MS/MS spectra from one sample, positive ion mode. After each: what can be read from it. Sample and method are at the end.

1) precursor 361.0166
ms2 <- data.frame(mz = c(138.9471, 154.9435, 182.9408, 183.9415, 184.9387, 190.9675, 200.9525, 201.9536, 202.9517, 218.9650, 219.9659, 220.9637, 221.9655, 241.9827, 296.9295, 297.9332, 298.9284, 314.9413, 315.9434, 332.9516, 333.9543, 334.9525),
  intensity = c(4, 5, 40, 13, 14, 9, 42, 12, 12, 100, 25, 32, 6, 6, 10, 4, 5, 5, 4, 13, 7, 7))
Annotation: Reads as inorganic or metal-containing ion. Eluted at 0.2 min.

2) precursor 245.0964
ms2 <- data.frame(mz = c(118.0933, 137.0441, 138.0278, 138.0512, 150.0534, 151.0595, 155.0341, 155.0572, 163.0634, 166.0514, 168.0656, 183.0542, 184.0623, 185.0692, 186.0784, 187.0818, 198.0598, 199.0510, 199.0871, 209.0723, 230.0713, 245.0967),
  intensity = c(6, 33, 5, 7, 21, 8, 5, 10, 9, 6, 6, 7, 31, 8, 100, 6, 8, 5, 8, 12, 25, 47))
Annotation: Small ions: 168.0656 C8H10NO3+. Eluted at 0.3 min.

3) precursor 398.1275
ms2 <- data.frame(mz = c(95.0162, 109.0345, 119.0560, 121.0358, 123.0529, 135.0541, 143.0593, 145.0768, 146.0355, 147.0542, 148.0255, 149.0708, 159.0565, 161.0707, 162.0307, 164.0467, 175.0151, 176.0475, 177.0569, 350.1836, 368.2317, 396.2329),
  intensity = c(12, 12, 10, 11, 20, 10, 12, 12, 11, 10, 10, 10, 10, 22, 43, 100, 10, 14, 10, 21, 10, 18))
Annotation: Not annotated. Eluted at 0.3 min.

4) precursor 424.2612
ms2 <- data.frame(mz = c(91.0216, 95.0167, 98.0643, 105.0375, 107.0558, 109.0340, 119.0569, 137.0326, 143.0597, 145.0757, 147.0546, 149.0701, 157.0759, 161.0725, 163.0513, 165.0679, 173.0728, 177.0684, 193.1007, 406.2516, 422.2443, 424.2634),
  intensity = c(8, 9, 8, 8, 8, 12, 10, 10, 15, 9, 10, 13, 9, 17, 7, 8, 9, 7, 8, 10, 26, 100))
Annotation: Small ions: 145.0757 C9H9N2+. Eluted at 0.4 min.

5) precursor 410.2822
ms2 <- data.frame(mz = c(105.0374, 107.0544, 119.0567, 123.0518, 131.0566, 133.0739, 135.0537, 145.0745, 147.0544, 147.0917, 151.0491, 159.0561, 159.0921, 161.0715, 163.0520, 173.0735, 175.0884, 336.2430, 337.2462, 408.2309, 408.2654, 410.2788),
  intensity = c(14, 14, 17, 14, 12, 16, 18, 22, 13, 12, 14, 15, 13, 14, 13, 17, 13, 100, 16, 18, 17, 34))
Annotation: Unassigned. Eluted at 0.4 min.

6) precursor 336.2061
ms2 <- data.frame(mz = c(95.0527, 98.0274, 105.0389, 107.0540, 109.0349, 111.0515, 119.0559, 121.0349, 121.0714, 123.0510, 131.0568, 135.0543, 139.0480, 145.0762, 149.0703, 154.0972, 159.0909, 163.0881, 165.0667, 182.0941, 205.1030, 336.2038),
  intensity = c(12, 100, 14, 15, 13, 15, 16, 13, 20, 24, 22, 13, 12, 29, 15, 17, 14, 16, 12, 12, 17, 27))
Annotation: Small ions: 154.0972 C7H12N3O+, 145.0762 C9H9N2+. Eluted at 0.4 min.

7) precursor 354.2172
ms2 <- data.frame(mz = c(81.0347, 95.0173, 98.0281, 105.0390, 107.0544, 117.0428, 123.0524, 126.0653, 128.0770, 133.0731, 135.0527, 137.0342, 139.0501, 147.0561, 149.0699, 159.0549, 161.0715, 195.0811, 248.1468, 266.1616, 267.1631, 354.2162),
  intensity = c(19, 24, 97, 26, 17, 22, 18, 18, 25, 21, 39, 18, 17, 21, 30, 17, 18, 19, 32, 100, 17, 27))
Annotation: Small ions: 139.0501 C6H7N2O2+. Eluted at 0.4 min.

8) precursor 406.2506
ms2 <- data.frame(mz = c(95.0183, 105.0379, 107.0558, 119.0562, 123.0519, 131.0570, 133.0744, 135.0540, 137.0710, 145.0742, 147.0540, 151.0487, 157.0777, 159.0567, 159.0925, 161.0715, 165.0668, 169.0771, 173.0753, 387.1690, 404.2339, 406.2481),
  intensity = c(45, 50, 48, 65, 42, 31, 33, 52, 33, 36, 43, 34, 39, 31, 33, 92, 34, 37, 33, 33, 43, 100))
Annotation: Small ions: 137.0710 C7H9N2O+. Eluted at 0.4 min.

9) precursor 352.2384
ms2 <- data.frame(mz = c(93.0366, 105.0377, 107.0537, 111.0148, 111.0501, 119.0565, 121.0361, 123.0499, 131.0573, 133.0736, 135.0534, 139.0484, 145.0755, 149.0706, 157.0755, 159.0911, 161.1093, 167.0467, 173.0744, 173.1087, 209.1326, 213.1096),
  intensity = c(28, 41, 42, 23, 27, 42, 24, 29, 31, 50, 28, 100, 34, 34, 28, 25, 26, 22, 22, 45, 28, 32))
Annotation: Small ions: 145.0755 C9H9N2+. Eluted at 0.5 min.

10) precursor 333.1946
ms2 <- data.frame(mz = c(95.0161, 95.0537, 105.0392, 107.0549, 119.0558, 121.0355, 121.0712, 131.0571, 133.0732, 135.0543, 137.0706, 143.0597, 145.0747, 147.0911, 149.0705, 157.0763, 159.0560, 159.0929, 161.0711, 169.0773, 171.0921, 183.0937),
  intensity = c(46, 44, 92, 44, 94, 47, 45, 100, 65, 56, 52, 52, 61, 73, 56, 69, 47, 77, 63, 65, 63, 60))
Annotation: Small ions: 149.0705 C8H9N2O+, 137.0706 C7H9N2O+. Eluted at 0.6 min.

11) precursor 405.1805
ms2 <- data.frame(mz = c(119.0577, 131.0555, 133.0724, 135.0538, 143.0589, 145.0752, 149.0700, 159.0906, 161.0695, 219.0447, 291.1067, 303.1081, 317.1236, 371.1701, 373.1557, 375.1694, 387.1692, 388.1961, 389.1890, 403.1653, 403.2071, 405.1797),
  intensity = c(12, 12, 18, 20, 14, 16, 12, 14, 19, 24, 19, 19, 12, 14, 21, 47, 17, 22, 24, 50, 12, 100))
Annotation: Best ion formula, uncertain: C24H25N2O4+. This scan alone may not settle the call. Eluted at 0.6 min.

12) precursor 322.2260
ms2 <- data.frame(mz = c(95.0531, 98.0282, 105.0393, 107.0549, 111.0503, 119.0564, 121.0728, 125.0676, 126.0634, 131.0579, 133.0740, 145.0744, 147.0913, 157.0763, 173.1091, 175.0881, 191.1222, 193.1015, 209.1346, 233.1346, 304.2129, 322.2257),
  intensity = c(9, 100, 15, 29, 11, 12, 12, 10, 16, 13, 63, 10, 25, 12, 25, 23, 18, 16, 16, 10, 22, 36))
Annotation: No annotation. Eluted at 0.6 min.

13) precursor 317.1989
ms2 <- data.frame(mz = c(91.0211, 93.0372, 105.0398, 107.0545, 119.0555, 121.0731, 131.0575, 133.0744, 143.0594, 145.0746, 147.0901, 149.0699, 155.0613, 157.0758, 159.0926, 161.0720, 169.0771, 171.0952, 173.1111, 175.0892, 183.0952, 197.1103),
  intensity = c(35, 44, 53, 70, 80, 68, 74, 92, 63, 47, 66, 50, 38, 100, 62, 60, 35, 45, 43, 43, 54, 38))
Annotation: Unknown. Eluted at 0.6 min.

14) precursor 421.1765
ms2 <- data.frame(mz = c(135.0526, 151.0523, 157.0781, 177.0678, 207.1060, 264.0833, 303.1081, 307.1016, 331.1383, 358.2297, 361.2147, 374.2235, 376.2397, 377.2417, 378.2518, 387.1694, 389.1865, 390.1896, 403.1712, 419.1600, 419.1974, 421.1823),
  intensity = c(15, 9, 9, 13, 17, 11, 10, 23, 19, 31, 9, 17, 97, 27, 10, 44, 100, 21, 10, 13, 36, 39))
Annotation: Best ion formula, uncertain: C24H25N2O5+. Eluted at 0.7 min.

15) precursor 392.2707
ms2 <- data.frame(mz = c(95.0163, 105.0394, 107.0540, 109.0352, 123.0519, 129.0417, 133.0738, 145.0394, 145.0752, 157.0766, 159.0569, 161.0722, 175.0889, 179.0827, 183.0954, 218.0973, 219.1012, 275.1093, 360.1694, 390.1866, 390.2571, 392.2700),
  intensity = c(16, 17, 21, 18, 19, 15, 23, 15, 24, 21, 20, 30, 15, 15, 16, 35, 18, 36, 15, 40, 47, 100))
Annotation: No annotation. Eluted at 0.7 min.

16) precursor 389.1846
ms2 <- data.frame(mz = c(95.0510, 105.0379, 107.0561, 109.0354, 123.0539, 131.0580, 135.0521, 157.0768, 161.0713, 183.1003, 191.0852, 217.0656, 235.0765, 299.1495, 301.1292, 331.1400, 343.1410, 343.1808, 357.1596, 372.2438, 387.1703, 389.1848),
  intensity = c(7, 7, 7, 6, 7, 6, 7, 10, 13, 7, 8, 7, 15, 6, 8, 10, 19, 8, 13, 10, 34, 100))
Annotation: Neutral losses: C2H6O to 343.1410. Eluted at 0.8 min.

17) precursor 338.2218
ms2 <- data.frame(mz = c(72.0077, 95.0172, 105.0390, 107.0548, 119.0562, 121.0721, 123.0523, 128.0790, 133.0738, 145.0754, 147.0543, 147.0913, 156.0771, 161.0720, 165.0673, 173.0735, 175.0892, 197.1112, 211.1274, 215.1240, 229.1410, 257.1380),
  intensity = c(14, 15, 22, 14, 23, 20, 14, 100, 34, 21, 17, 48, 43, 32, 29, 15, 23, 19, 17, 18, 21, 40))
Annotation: Small ions: 72.0077 C2H2NO2+. Eluted at 0.8 min.

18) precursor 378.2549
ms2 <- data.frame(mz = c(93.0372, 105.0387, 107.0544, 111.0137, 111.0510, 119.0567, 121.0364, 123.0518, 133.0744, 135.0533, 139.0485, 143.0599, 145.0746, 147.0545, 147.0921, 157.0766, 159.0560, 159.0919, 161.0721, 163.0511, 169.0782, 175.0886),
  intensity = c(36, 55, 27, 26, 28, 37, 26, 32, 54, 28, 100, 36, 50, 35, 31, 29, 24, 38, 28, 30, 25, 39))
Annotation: Not annotated. Eluted at 0.9 min.

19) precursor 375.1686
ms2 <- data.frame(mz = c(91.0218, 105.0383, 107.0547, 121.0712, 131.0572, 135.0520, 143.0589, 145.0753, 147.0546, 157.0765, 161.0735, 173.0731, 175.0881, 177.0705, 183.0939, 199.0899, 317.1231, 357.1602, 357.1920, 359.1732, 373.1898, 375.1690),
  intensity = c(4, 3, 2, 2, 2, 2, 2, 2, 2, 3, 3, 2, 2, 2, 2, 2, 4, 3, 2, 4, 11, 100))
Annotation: No annotation. Eluted at 0.9 min.

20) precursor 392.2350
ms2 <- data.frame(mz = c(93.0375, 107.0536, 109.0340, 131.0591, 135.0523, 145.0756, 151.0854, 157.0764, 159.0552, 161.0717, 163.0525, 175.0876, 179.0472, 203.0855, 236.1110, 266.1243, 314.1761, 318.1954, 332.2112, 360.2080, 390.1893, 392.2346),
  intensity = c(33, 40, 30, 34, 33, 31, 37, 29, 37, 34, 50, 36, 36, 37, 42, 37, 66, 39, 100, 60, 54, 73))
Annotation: Neutral losses: CH4O to 360.2080. Small ions: 145.0756 C9H9N2+. Eluted at 1.0 min.

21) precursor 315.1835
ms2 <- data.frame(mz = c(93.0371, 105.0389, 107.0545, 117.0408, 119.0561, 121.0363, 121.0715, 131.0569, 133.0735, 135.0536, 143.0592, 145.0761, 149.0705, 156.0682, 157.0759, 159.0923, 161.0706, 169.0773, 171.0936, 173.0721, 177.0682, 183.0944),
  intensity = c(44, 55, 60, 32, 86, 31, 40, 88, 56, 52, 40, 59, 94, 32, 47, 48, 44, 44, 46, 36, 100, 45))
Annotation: Small ions: 145.0761 C9H9N2+. Eluted at 1.0 min.

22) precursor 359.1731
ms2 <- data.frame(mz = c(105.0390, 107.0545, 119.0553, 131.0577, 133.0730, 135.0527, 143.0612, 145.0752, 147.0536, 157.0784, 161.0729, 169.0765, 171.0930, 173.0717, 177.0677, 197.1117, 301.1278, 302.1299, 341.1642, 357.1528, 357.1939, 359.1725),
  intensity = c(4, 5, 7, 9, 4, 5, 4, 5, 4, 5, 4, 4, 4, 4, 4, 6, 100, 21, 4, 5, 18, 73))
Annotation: Reads as metal adduct ion. Eluted at 1.1 min.

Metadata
Sample origin: Sarcophyton glaucum
Instrument: maXis
Preparation in this study: Dried coral extracted with dichloromethane-methanol (1:1); reverse-phase C18 LC, ESI positive mode on a Bruker maXis QTOF.
Material: soft coral, dried
Extract: dichloromethane-methanol (1:1)
Method: C18 reverse phase, ESI positive, maXis
Setting: marine, 5-30 m depth
Dataset: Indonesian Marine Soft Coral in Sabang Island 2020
